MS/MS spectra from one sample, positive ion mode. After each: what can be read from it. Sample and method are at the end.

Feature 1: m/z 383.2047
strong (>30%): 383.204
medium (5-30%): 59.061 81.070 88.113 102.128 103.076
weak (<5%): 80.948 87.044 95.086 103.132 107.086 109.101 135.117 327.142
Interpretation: Likely Tributyl citrate, CCCCOC(=O)CC(O)(CC(=O)OCCCC)C(=O)OCCCC (C18H32O7, [M+Na]+). It comes off at 870 s.
Ranked candidates for C18H32O7 [M+Na]+: 70% Tributyl citrate, CCCCOC(=O)CC(O)(CC(=O)OCCCC)C(=O)OCCCC; 30% something else
Peak formulas, by exact mass: 81.070 = C6H9+; 87.044 = C4H7O2+; 95.086 = C7H11+; 103.076 = C5H11O2+ (piece *C(=O)OCCCC); 107.086 = C8H11+; 109.101 = C8H13+; 135.117 = C10H15+; 327.142 = C14H24NaO7+ (C4H8 lost); 383.204 = precursor

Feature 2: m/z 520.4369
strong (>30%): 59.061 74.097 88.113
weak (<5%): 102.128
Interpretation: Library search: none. Formula: undetermined. Low-mass fragments fit 88.113 C5H14N+, 74.097 C4H12N+, 59.061 C2H7N2+. It comes off at 872 s.

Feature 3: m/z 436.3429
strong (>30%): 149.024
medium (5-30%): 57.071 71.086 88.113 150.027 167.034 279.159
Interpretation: Likely formula C26H42O4 ([M+NH4]+, ion C26H46NO4+). It comes off at 875 s.
Ranked candidates for C26H42O4 [M+NH4]+: 11% Dinonyl phthalate, CCCCCCCCCOC(=O)c1ccccc1C(=O)OCCCCCCCCC; 5% Octyl decyl phthalate, CCCCCCCCCCOC(=O)c1ccccc1C(=O)OCCCCCCCC; 4% 1-O-heptyl 2-O-undecyl benzene-1,2-dicarboxylate, CCCCCCCCCCCOC(=O)c1ccccc1C(=O)OCCCCCCC; 3% bis(2-ethylheptyl) benzene-1,2-dicarboxylate, CCCCCC(CC)COC(=O)c1ccccc1C(=O)OCC(CC)CCCCC; 77% something else
Peak formulas, by exact mass: 57.071 = C4H9+; 71.086 = C5H11+; 149.024 = C8H5O3+; 167.034 = C8H7O4+; 279.159 = C16H23O4+

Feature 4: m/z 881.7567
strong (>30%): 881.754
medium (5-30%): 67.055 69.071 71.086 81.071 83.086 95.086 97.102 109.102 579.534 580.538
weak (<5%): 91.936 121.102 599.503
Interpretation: Likely formula C55H102O6 ([M+Na]+, ion C55H102NaO6+). It comes off at 879 s.
Peak formulas, by exact mass: 67.055 = C5H7+; 69.071 = C5H9+; 71.086 = C5H11+; 81.071 = C6H9+; 83.086 = C6H11+; 95.086 = C7H11+; 97.102 = C7H13+; 109.102 = C8H13+; 121.102 = C9H13+; 881.754 = precursor

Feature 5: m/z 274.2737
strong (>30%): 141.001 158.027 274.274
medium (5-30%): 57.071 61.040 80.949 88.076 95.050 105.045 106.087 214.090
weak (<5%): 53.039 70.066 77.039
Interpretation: The ion is C16H36NO2+. Much of the strong signal is not assigned to this ion. It comes off at 883 s.

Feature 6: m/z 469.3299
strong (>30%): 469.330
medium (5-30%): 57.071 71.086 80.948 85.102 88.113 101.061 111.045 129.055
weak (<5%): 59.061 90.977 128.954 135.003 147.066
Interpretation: Tentative composition C28H46NaO4+. Another ion of the same compound would help confirm this. It comes off at 884 s.
Peak formulas, by exact mass: 57.071 = C4H9+; 71.086 = C5H11+; 85.102 = C6H13+; 101.061 = C5H9O2+; 111.045 = C6H7O2+; 129.055 = C6H9O3+; 147.066 = C6H11O4+; 469.330 = precursor

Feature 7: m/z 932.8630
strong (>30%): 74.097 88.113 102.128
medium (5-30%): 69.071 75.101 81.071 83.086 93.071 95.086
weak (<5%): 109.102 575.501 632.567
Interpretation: Tentative composition C59H114NO6+. A better scan would help confirm this. It comes off at 888 s.
Peak formulas, by exact mass: 69.071 = C5H9+; 81.071 = C6H9+; 83.086 = C6H11+; 93.071 = C7H9+; 95.086 = C7H11+; 109.102 = C8H13+; 632.567 = C40H74NO4+

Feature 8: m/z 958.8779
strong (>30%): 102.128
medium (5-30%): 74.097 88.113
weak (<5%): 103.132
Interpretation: The ion is C61H116NO6+. A better scan would help confirm this. It comes off at 890 s.

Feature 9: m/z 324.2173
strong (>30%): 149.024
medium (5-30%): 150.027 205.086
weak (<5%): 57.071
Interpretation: Tentatively 2-O-(3-methylbutyl) 1-O-pentyl benzene-1,2-dicarboxylate, CCCCCOC(=O)c1ccccc1C(=O)OCCC(C)C or a related isomer (C18H26O4, [M+NH4]+). It comes off at 891 s.
Peak formulas, by exact mass: 57.071 = C4H9+; 149.024 = C8H5O3+

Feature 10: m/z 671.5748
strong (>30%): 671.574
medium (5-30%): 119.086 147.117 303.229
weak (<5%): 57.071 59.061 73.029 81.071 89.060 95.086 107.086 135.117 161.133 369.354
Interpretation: Likely formula C45H76O2 ([M+Na]+, ion C45H76NaO2+). It comes off at 900 s.
Peak formulas, by exact mass: 57.071 = C4H9+; 73.029 = C3H5O2+; 81.071 = C6H9+; 95.086 = C7H11+; 107.086 = C8H11+; 119.086 = C9H11+; 135.117 = C10H15+; 147.117 = C11H15+; 161.133 = C12H17+; 303.229 = C18H32NaO2+; 369.354 = C27H45+; 671.574 = precursor

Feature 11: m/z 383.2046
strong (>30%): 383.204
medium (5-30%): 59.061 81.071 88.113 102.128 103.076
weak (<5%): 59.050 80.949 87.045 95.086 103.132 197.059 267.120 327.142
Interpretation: Tentative composition C18H32NaO7+. It comes off at 904 s.

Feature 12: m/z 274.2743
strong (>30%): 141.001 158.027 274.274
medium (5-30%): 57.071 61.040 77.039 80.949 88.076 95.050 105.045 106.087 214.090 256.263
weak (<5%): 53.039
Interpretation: The ion is C16H36NO2+. Much of the strong signal is not assigned to this ion. It comes off at 904 s.

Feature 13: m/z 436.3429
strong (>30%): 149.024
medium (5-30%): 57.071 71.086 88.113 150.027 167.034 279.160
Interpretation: Likely formula C26H42O4 ([M+NH4]+, ion C26H46NO4+). It comes off at 907 s.
Ranked candidates for C26H42O4 [M+NH4]+: 11% Dinonyl phthalate, CCCCCCCCCOC(=O)c1ccccc1C(=O)OCCCCCCCCC; 5% Octyl decyl phthalate, CCCCCCCCCCOC(=O)c1ccccc1C(=O)OCCCCCCCC; 4% 1-O-heptyl 2-O-undecyl benzene-1,2-dicarboxylate, CCCCCCCCCCCOC(=O)c1ccccc1C(=O)OCCCCCCC; 3% bis(2-ethylheptyl) benzene-1,2-dicarboxylate, CCCCCC(CC)COC(=O)c1ccccc1C(=O)OCC(CC)CCCCC; 77% something else
Peak formulas, by exact mass: 57.071 = C4H9+; 71.086 = C5H11+; 149.024 = C8H5O3+; 167.034 = C8H7O4+; 279.160 = C16H23O4+

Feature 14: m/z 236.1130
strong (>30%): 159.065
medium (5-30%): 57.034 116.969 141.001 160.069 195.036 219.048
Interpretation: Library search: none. Ranked ion formulas (unconfirmed): C9H18NO6+ (45% of fragment height). Low-mass fragments fit 57.034 C3H5O+. It comes off at 907 s.

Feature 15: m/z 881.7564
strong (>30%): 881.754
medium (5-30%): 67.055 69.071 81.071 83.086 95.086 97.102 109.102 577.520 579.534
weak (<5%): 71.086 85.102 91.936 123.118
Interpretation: Likely formula C55H102O6 ([M+Na]+, ion C55H102NaO6+). Class: Glycerolipids. It comes off at 910 s.
Peak formulas, by exact mass: 67.055 = C5H7+; 69.071 = C5H9+; 71.086 = C5H11+; 81.071 = C6H9+; 83.086 = C6H11+; 85.102 = C6H13+; 95.086 = C7H11+; 97.102 = C7H13+; 109.102 = C8H13+; 123.118 = C9H15+; 881.754 = precursor

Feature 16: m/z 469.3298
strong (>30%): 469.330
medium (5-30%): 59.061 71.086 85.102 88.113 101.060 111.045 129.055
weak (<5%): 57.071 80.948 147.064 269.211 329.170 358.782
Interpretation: Tentative composition C28H46NaO4+. Another ion of the same compound would help confirm this. It comes off at 916 s.
Peak formulas, by exact mass: 57.071 = C4H9+; 71.086 = C5H11+; 85.102 = C6H13+; 101.060 = C5H9O2+; 111.045 = C6H7O2+; 129.055 = C6H9O3+; 469.330 = precursor

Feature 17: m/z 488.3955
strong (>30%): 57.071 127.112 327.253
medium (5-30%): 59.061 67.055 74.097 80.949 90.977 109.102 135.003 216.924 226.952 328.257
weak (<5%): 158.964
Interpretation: Tentative composition C27H54NO6+. It comes off at 917 s.
Peak formulas, by exact mass: 57.071 = C4H9+; 67.055 = C5H7+; 109.102 = C8H13+; 127.112 = C8H15O+; 327.253 = C19H35O4+

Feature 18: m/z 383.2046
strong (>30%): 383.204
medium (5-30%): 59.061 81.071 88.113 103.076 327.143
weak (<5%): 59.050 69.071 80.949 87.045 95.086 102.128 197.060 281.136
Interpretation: Tentative composition C18H32NaO7+. It comes off at 925 s.
Peak formulas, by exact mass: 59.050 = C3H7O+; 69.071 = C5H9+; 81.071 = C6H9+; 87.045 = C4H7O2+; 95.086 = C7H11+; 103.076 = C5H11O2+; 281.136 = C13H22NaO5+; 327.143 = C14H24NaO7+ (C4H8 lost); 383.204 = precursor

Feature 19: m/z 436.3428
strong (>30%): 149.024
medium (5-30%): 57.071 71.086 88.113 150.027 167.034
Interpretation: Likely formula C26H42O4 ([M+NH4]+, ion C26H46NO4+). It comes off at 928 s.
Ranked candidates for C26H42O4 [M+NH4]+: 11% Dinonyl phthalate, CCCCCCCCCOC(=O)c1ccccc1C(=O)OCCCCCCCCC; 5% Octyl decyl phthalate, CCCCCCCCCCOC(=O)c1ccccc1C(=O)OCCCCCCCC; 4% 1-O-heptyl 2-O-undecyl benzene-1,2-dicarboxylate, CCCCCCCCCCCOC(=O)c1ccccc1C(=O)OCCCCCCC; 3% bis(2-ethylheptyl) benzene-1,2-dicarboxylate, CCCCCC(CC)COC(=O)c1ccccc1C(=O)OCC(CC)CCCCC; 77% something else
Peak formulas, by exact mass: 57.071 = C4H9+; 71.086 = C5H11+; 149.024 = C8H5O3+; 167.034 = C8H7O4+

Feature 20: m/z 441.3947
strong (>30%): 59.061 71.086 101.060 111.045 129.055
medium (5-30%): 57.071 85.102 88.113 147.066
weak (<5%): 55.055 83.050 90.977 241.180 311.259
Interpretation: Likely formula C27H52O4 ([M+H]+, ion C27H53O4+). Class: Fatty Acyls. It comes off at 928 s.
Ranked candidates for C27H52O4 [M+H]+: 14% CCCCCCCCCCCCCOC(=O)CCCCC(=O)OCCCCCCCC (in silico); 86% something else
Peak formulas, by exact mass: 55.055 = C4H7+; 57.071 = C4H9+; 71.086 = C5H11+; 83.050 = C5H7O+; 85.102 = C6H13+; 101.060 = C5H9O2+; 111.045 = C6H7O2+; 129.055 = C6H9O3+; 147.066 = C6H11O4+; 241.180 = C14H25O3+; 311.259 = C19H35O3+

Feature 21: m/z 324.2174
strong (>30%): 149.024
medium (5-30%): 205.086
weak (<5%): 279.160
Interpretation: Tentatively 2-O-(3-methylbutyl) 1-O-pentyl benzene-1,2-dicarboxylate, CCCCCOC(=O)c1ccccc1C(=O)OCCC(C)C or a related isomer (C18H26O4, [M+NH4]+). It comes off at 933 s.
Peak formulas, by exact mass: 149.024 = C8H5O3+; 279.160 = C16H23O4+ (C2H7N lost)

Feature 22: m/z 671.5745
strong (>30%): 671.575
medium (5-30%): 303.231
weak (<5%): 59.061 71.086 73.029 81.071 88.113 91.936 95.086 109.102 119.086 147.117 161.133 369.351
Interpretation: Tentatively the lipid CE 18:2 (C45H76O2, [M+Na]+). It comes off at 942 s.
Peak formulas, by exact mass: 71.086 = C5H11+; 73.029 = C3H5O2+; 81.071 = C6H9+; 95.086 = C7H11+; 109.102 = C8H13+; 119.086 = C9H11+; 147.117 = C11H15+; 161.133 = C12H17+; 303.231 = C18H32NaO2+; 671.575 = precursor

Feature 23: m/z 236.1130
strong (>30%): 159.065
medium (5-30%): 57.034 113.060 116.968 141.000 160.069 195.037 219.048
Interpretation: [M+NH4]+ of C9H14O6; probably triacetin, CC(=O)OCC(COC(C)=O)OC(C)=O or a near isomer. It comes off at 942 s.
Ranked candidates for C9H14O6 [M+NH4]+: 40% triacetin, CC(=O)OCC(COC(C)=O)OC(C)=O; 4% 1,1-diacetyloxypropan-2-yl acetate, CC(=O)OC(C)C(OC(C)=O)OC(C)=O; 56% something else
Peak formulas, by exact mass: 57.034 = C3H5O+; 113.060 = C6H9O2+; 159.065 = C7H11O4+ (C2H7NO2 lost)

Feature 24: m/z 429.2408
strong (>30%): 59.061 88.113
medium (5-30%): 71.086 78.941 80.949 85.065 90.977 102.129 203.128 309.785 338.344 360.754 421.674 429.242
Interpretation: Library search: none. Formula: undetermined. Low-mass fragments fit 102.129 C6H16N+, 88.113 C5H14N+, 85.065 C5H9O+, 71.086 C5H11+, 59.061 C2H7N2+. It comes off at 944 s.

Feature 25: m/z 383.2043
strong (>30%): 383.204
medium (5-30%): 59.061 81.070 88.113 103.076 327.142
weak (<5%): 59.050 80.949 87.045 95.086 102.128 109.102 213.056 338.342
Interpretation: Tentative composition C18H32NaO7+. It comes off at 946 s.

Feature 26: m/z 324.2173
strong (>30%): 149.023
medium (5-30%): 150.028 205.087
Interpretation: Tentatively 2-O-(3-methylbutyl) 1-O-pentyl benzene-1,2-dicarboxylate, CCCCCOC(=O)c1ccccc1C(=O)OCCC(C)C or a related isomer (C18H26O4, [M+NH4]+). It comes off at 955 s.
Peak formulas, by exact mass: 149.023 = C8H5O3+

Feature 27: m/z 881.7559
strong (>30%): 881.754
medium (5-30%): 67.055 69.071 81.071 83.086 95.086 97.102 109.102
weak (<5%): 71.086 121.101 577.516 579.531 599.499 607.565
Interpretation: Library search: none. Formula: undetermined. Low-mass fragments fit 121.101 C9H13+, 109.102 C8H13+, 97.102 C7H13+, 95.086 C7H11+, 83.086 C6H11+, 81.071 C6H9+, 71.086 C5H11+, 69.071 C5H9+, 67.055 C5H7+. It comes off at 958 s.

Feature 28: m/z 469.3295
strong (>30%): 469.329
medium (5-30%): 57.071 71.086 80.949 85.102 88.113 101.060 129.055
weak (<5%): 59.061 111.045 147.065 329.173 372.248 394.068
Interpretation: Tentative composition C28H46NaO4+. Another ion of the same compound would help confirm this. It comes off at 958 s.
Peak formulas, by exact mass: 57.071 = C4H9+; 71.086 = C5H11+; 85.102 = C6H13+; 101.060 = C5H9O2+; 111.045 = C6H7O2+; 129.055 = C6H9O3+; 147.065 = C6H11O4+; 329.173 = C18H26NaO4+; 469.329 = precursor

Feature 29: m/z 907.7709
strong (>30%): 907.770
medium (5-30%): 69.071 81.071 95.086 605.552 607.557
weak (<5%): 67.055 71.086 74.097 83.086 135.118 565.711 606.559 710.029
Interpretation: Tentatively the lipid HexCer 48:4;O2 (C54H99NO8, [M+NH4]+). It comes off at 959 s.
Peak formulas, by exact mass: 67.055 = C5H7+; 69.071 = C5H9+; 71.086 = C5H11+; 74.097 = C4H12N+; 81.071 = C6H9+; 83.086 = C6H11+; 95.086 = C7H11+; 135.118 = C10H15+; 907.770 = precursor

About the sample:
Sample: run type: pooled QC
Title: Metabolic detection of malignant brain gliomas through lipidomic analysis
Tags: Malignant brain gliomas, Lipidomics
MassIVE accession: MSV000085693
